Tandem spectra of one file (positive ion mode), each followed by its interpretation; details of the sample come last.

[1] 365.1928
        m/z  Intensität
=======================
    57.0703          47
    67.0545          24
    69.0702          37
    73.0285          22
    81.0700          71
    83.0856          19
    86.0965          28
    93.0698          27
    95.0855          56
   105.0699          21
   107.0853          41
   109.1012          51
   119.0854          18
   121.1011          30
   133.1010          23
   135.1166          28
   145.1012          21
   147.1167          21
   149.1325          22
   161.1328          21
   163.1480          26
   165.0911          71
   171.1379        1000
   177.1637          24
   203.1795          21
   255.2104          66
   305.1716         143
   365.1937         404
Likely formula C18H30O6 ([M+Na]+, ion C18H30NaO6+). (p = 0.89). RT = 345 s.
Peaks:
  m/z 365.1937 C18H30NaO6+ precursor
  m/z 305.1716 C16H26NaO4+
  m/z 171.1379 C10H19O2+
  m/z 165.0911 C10H13O2+
  m/z 109.1012 C8H13+
  m/z 107.0853 C8H11+
  m/z 95.0855 C7H11+
  m/z 81.0700 C6H9+
  m/z 57.0703 C4H9+
Possible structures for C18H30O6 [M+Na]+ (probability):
  (5,9-diacetyloxycyclododecyl) acetate, CC(=O)OC1CCCC(OC(C)=O)CCCC(OC(C)=O)CCC1: 0.16
  other: 0.84

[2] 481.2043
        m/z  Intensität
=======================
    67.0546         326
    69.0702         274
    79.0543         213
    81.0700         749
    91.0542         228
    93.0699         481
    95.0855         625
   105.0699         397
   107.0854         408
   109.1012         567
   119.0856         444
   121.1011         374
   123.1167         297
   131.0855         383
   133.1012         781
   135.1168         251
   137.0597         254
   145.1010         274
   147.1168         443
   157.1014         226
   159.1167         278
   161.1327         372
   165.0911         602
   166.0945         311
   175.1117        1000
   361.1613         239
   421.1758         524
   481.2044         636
By mass alone: 161.1327 C12H17+, 159.1167 C12H15+, 157.1014 C12H13+, 147.1168 C11H15+, 145.1010 C11H13+, 135.1168 C10H15+, 133.1012 C10H13+, 131.0855 C10H11+, 123.1167 C9H15+, 121.1011 C9H13+, 119.0856 C9H11+, 109.1012 C8H13+, 107.0854 C8H11+, 105.0699 C8H9+, 95.0855 C7H11+, 93.0699 C7H9+, 91.0542 C7H7+, 81.0700 C6H9+, 79.0543 C6H7+, 69.0702 C5H9+, 67.0546 C5H7+. Formula: undetermined. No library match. RT = 341 s

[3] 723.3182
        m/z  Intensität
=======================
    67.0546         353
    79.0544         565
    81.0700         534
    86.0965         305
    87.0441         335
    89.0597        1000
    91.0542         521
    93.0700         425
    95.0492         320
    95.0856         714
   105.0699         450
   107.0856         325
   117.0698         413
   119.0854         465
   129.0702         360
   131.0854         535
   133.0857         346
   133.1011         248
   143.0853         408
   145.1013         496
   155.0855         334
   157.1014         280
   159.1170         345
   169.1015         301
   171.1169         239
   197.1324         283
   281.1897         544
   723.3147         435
Ranked ion formulas (unconfirmed): C31H51N2O17+ (100% of fragment height). Under C31H51N2O17+: fragments: 281.1897 C20H25O+, 197.1324 C15H17+, 171.1169 C13H15+, 169.1015 C13H13+, 159.1170 C12H15+, 157.1014 C12H13+, 155.0855 C12H11+, 145.1013 C11H13+, 143.0853 C11H11+, 133.1011 C10H13+, 133.0857 C6H13O3+, 131.0854 C10H11+, 129.0702 C10H9+, 119.0854 C9H11+, 117.0698 C9H9+, 107.0856 C8H11+, 105.0699 C8H9+, 95.0856 C7H11+, 95.0492 C6H7O+, 93.0700 C7H9+, 91.0542 C7H7+, 89.0597 C4H9O2+, 87.0441 C4H7O2+, 86.0965 C5H12N+, 81.0700 C6H9+, 79.0544 C6H7+, 67.0546 C5H7+. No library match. RT = 343 s

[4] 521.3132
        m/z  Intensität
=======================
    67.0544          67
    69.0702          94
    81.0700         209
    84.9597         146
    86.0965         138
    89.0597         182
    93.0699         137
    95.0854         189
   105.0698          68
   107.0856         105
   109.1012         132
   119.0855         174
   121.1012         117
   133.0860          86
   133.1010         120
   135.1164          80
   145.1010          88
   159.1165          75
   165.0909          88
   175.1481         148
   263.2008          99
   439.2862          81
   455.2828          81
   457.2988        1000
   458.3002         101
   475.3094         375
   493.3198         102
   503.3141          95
Precursor loses CO to 493.3198, CH2O2 to 475.3094, CH2O2 + H2O to 457.2988. By mass alone: 159.1165 C12H15+, 145.1010 C11H13+, 135.1164 C10H15+, 133.1010 C10H13+, 133.0860 C6H13O3+, 121.1012 C9H13+, 119.0855 C9H11+, 109.1012 C8H13+, 107.0856 C8H11+, 105.0698 C8H9+, 95.0854 C7H11+, 93.0699 C7H9+, 89.0597 C4H9O2+, 86.0965 C5H12N+, 81.0700 C6H9+, 69.0702 C5H9+, 67.0544 C5H7+. Ranked ion formulas (unconfirmed): C28H46N2O5P+ (91% of fragment height); C27H45N4O4S+ (91% of fragment height). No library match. RT = 343 s

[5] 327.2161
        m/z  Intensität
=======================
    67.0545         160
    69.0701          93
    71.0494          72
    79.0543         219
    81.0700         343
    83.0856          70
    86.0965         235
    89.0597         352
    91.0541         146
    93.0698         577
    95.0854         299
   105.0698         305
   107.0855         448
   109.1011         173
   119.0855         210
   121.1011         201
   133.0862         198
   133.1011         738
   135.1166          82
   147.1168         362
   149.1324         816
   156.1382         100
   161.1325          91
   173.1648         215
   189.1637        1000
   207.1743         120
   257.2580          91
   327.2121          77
By mass alone: 161.1325 C12H17+, 149.1324 C11H17+, 147.1168 C11H15+, 135.1166 C10H15+, 133.1011 C10H13+, 133.0862 C6H13O3+, 121.1011 C9H13+, 119.0855 C9H11+, 109.1011 C8H13+, 107.0855 C8H11+, 105.0698 C8H9+, 95.0854 C7H11+, 93.0698 C7H9+, 91.0541 C7H7+, 89.0597 C4H9O2+, 86.0965 C5H12N+, 83.0856 C6H11+, 81.0700 C6H9+, 79.0543 C6H7+, 71.0494 C4H7O+, 69.0701 C5H9+, 67.0545 C5H7+. Formula: undetermined. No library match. RT = 342 s

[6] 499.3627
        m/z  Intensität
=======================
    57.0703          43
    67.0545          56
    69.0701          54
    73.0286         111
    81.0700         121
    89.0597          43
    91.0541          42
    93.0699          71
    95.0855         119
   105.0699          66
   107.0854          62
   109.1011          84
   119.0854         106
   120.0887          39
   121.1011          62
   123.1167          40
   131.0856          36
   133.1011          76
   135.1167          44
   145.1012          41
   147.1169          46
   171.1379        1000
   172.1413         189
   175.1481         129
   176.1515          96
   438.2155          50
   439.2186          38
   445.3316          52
By mass alone: 133.1011 C10H13+, 121.1011 C9H13+, 119.0854 C9H11+, 109.1011 C8H13+, 107.0854 C8H11+, 105.0699 C8H9+, 95.0855 C7H11+, 93.0699 C7H9+, 81.0700 C6H9+, 73.0286 C3H5O2+, 69.0701 C5H9+, 67.0545 C5H7+. Ranked ion formulas (unconfirmed): C28H51O7+ (85% of fragment height). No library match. RT = 343 s

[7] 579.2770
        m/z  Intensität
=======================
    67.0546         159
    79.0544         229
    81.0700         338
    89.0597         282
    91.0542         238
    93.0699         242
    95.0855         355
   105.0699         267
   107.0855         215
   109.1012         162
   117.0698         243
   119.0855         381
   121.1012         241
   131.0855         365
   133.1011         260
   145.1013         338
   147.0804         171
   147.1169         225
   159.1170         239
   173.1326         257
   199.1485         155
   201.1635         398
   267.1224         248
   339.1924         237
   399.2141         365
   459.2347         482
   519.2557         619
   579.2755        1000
Precursor loses C2H4O2 to 519.2557, C6H12O6 to 399.2141. By mass alone: 173.1326 C13H17+, 159.1170 C12H15+, 147.1169 C11H15+, 145.1013 C11H13+, 133.1011 C10H13+, 131.0855 C10H11+, 121.1012 C9H13+, 119.0855 C9H11+, 117.0698 C9H9+, 109.1012 C8H13+, 107.0855 C8H11+, 105.0699 C8H9+, 95.0855 C7H11+, 93.0699 C7H9+, 91.0542 C7H7+, 89.0597 C4H9O2+, 81.0700 C6H9+, 79.0544 C6H7+, 67.0546 C5H7+. Formula: undetermined. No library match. RT = 344 s

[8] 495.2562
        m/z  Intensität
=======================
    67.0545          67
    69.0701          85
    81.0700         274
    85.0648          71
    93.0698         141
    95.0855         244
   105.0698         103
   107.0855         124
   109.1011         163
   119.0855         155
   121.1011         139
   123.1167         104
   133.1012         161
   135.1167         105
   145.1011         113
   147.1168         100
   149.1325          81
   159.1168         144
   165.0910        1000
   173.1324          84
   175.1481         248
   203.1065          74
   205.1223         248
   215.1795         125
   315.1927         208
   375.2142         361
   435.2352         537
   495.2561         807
Likely formula C24H40O9 ([M+Na]+, ion C24H40NaO9+). A better scan would help confirm this. (p = 0.75). RT = 340 s.
Peaks:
  m/z 495.2561 C24H40NaO9+ precursor
  m/z 435.2352 C22H36NaO7+
  m/z 375.2142 C20H32NaO5+
  m/z 315.1927 C18H28NaO3+
  m/z 215.1795 C16H23+
  m/z 205.1223 C13H17O2+
  m/z 203.1065 C13H15O2+
  m/z 175.1481 C13H19+
  m/z 173.1324 C13H17+
  m/z 165.0910 C10H13O2+
  m/z 159.1168 C12H15+
  m/z 149.1325 C11H17+
  m/z 147.1168 C11H15+
  m/z 145.1011 C11H13+
  m/z 135.1167 C10H15+
  m/z 133.1012 C10H13+
  m/z 123.1167 C9H15+
  m/z 121.1011 C9H13+
  m/z 119.0855 C9H11+
  m/z 109.1011 C8H13+
  m/z 107.0855 C8H11+
  m/z 105.0698 C8H9+
  m/z 95.0855 C7H11+
  m/z 93.0698 C7H9+
  m/z 85.0648 C5H9O+
  m/z 81.0700 C6H9+
  m/z 69.0701 C5H9+
  m/z 67.0545 C5H7+

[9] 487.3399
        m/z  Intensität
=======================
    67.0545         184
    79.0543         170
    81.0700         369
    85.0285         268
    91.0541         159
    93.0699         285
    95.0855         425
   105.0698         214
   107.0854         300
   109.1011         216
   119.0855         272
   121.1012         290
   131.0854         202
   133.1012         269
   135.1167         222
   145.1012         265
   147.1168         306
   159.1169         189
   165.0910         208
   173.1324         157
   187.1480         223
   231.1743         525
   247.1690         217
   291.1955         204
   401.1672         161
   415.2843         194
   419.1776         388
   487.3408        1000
Tentative composition C30H47O5+. Likely class: Prenol lipids. (p = 0.86). RT = 342 s.
Peaks:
  m/z 487.3408 C30H47O5+ precursor
  m/z 415.2843 C26H39O4+
  m/z 291.1955 C18H27O3+
  m/z 247.1690 C16H23O2+
  m/z 231.1743 C16H23O+
  m/z 187.1480 C14H19+
  m/z 173.1324 C13H17+
  m/z 165.0910 C10H13O2+
  m/z 159.1169 C12H15+
  m/z 147.1168 C11H15+
  m/z 145.1012 C11H13+
  m/z 135.1167 C10H15+
  m/z 133.1012 C10H13+
  m/z 131.0854 C10H11+
  m/z 121.1012 C9H13+
  m/z 119.0855 C9H11+
  m/z 109.1011 C8H13+
  m/z 107.0854 C8H11+
  m/z 105.0698 C8H9+
  m/z 95.0855 C7H11+
  m/z 93.0699 C7H9+
  m/z 91.0541 C7H7+
  m/z 85.0285 C4H5O2+
  m/z 81.0700 C6H9+
  m/z 79.0543 C6H7+
  m/z 67.0545 C5H7+

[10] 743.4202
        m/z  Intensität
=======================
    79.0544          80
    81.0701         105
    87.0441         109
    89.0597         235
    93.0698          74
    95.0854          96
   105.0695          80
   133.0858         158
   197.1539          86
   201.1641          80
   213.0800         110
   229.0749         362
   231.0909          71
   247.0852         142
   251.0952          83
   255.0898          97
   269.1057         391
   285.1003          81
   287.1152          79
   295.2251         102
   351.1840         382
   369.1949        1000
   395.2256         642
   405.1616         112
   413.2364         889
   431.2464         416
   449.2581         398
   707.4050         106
Tentative composition C36H64NaO14+. Another ion of the same compound would help confirm this. RT = 340 s

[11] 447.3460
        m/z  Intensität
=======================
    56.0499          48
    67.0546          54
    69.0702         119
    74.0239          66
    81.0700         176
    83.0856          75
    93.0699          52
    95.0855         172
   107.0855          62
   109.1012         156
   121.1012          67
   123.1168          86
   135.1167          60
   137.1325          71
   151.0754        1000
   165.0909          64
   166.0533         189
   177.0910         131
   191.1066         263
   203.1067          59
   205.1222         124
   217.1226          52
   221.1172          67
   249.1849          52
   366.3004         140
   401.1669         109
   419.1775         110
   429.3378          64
Likely formula C28H46O4 ([M+H]+, ion C28H47O4+). Likely class: Prenol lipids. (p = 0.82). RT = 345 s.
Peaks:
  m/z 429.3378 C28H45O3+
  m/z 249.1849 C16H25O2+
  m/z 221.1172 C13H17O3+
  m/z 217.1226 C14H17O2+
  m/z 205.1222 C13H17O2+
  m/z 203.1067 C13H15O2+
  m/z 191.1066 C12H15O2+
  m/z 177.0910 C11H13O2+
  m/z 165.0909 C10H13O2+
  m/z 151.0754 C9H11O2+
  m/z 137.1325 C10H17+
  m/z 135.1167 C10H15+
  m/z 123.1168 C9H15+
  m/z 121.1012 C9H13+
  m/z 109.1012 C8H13+
  m/z 107.0855 C8H11+
  m/z 95.0855 C7H11+
  m/z 93.0699 C7H9+
  m/z 83.0856 C6H11+
  m/z 81.0700 C6H9+
  m/z 69.0702 C5H9+
  m/z 67.0546 C5H7+
Possible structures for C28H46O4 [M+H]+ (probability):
  13'-Carboxy-gamma-tocopherol, Cc1c(O)cc2c(c1C)OC(C)(CCCC(C)CCCC(C)CCCC(C)C(=O)O)CC2: 0.36
  COc1cc(C)c2c(c1)CCC(C)(CCCC(C)CCCC(C)CCCC(C)C(=O)O)O2: 0.05
  other: 0.59

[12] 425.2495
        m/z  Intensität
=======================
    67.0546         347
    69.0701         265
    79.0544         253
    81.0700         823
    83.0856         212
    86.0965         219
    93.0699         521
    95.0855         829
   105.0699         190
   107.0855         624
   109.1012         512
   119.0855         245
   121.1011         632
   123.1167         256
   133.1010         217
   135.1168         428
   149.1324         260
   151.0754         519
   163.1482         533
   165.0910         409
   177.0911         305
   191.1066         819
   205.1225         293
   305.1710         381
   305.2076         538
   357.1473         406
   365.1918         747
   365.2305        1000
Precursor loses C2H4O2 to 365.2305. By mass alone: 163.1482 C12H19+, 149.1324 C11H17+, 135.1168 C10H15+, 133.1010 C10H13+, 123.1167 C9H15+, 121.1011 C9H13+, 119.0855 C9H11+, 109.1012 C8H13+, 107.0855 C8H11+, 105.0699 C8H9+, 95.0855 C7H11+, 93.0699 C7H9+, 86.0965 C5H12N+, 83.0856 C6H11+, 81.0700 C6H9+, 79.0544 C6H7+, 69.0701 C5H9+, 67.0546 C5H7+. Formula: undetermined. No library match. RT = 344 s

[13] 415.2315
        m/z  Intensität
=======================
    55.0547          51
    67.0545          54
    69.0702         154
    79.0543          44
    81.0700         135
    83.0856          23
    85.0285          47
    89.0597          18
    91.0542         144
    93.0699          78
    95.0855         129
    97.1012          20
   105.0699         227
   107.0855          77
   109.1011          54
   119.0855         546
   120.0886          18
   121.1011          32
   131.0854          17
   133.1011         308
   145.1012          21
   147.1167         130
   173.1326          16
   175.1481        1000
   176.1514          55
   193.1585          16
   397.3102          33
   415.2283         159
Likely formula C21H34O8 ([M+H]+, ion C21H35O8+). (p = 0.89). RT = 345 s.
Peaks:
  m/z 415.2283 C21H35O8+ precursor
  m/z 175.1481 C13H19+
  m/z 147.1167 C11H15+
  m/z 133.1011 C10H13+
  m/z 119.0855 C9H11+
  m/z 109.1011 C8H13+
  m/z 107.0855 C8H11+
  m/z 105.0699 C8H9+
  m/z 95.0855 C7H11+
  m/z 93.0699 C7H9+
  m/z 91.0542 C7H7+
  m/z 85.0285 C4H5O2+
  m/z 81.0700 C6H9+
  m/z 79.0543 C6H7+
  m/z 69.0702 C5H9+
  m/z 67.0545 C5H7+
  m/z 55.0547 C4H7+
Possible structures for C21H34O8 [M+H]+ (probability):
  CC(=O)OC(C)C=CC1=C(C)CC(OC2OC(CO)C(O)C(O)C2O)CC1(C)C (in silico): 0.11
  other: 0.89

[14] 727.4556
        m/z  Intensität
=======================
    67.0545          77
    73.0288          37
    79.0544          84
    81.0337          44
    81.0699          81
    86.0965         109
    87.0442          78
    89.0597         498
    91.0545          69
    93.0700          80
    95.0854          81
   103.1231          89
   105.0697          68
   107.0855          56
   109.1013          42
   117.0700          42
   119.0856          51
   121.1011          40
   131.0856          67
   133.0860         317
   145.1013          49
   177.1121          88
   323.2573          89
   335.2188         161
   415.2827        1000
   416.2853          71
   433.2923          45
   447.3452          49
By mass alone: 133.0860 C6H13O3+, 131.0856 C10H11+, 119.0856 C9H11+, 107.0855 C8H11+, 105.0697 C8H9+, 103.1231 C5H15N2+, 95.0854 C7H11+, 93.0700 C7H9+, 91.0545 C7H7+, 89.0597 C4H9O2+, 87.0442 C4H7O2+, 86.0965 C5H12N+, 81.0699 C6H9+, 79.0544 C6H7+, 67.0545 C5H7+. Formula: undetermined. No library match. RT = 341 s

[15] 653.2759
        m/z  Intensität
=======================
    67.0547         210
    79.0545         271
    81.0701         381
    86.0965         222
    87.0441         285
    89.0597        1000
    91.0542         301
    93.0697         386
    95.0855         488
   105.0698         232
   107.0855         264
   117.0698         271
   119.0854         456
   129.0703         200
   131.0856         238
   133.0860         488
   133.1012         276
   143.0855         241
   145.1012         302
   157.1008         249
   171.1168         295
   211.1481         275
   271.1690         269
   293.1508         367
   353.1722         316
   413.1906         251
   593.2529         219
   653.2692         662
By mass alone: 171.1168 C13H15+, 157.1008 C12H13+, 145.1012 C11H13+, 143.0855 C11H11+, 133.1012 C10H13+, 133.0860 C6H13O3+, 131.0856 C10H11+, 129.0703 C10H9+, 119.0854 C9H11+, 117.0698 C9H9+, 107.0855 C8H11+, 105.0698 C8H9+, 95.0855 C7H11+, 93.0697 C7H9+, 91.0542 C7H7+, 89.0597 C4H9O2+, 87.0441 C4H7O2+, 86.0965 C5H12N+, 81.0701 C6H9+, 79.0545 C6H7+, 67.0547 C5H7+. Ranked ion formulas (unconfirmed): C27H45N2O16+ (100% of fragment height). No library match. RT = 343 s

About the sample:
Source: Homo sapiens
MS platform: Q Exactive
Study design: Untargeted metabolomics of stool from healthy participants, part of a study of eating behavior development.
Sample: clinical group: healthy; material: stool; extract: ethanol-water (9:1); method: C18 RP-UHPLC, Q Exactive, positive mode
Project: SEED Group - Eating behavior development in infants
Tags: Metabolomics
